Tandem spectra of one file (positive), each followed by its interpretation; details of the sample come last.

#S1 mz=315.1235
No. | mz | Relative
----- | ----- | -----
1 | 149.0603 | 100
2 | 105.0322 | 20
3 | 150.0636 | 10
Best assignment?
Tentatively Diethylene glycol dibenzoate, O=C(OCCOCCOC(=O)c1ccccc1)c1ccccc1 or a related isomer (C18H18O5, [M+H]+). A better scan would help confirm this. Retention 3.8 min.
Chance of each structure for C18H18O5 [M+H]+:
  47% Diethylene glycol dibenzoate, O=C(OCCOCCOC(=O)c1ccccc1)c1ccccc1
  53% none of these
Peak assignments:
  149.0603: C9H9O2+

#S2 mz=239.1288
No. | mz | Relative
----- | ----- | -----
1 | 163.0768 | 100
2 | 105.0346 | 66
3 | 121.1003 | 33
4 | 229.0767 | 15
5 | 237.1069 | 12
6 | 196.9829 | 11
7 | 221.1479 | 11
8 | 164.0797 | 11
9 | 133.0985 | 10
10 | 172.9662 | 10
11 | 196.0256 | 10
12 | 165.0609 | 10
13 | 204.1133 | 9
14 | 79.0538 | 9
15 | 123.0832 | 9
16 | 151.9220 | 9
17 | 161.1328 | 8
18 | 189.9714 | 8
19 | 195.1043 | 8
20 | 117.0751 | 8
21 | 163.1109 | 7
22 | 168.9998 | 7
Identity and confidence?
Composition C13H19O4+; not identified further. A better scan would help confirm this. Retention 3.6 min.

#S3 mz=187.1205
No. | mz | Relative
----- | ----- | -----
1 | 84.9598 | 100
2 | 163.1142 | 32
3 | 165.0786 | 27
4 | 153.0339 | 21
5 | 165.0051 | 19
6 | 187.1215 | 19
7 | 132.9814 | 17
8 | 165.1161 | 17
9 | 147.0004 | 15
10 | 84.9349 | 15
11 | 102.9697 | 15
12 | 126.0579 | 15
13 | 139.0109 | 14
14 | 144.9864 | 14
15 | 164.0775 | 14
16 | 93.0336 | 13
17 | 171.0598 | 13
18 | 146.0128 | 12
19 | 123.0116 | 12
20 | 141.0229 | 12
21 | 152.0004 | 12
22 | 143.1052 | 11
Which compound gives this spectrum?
No formula scored well. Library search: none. Retention 3.7 min.

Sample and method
Acquired on: maXis
Study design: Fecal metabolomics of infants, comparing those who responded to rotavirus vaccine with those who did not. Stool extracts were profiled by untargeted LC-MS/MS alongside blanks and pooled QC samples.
Run type: blank
Title: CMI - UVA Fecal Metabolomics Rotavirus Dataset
Keywords: CMI, GNPS, Fecal, Metabolomics
Accession: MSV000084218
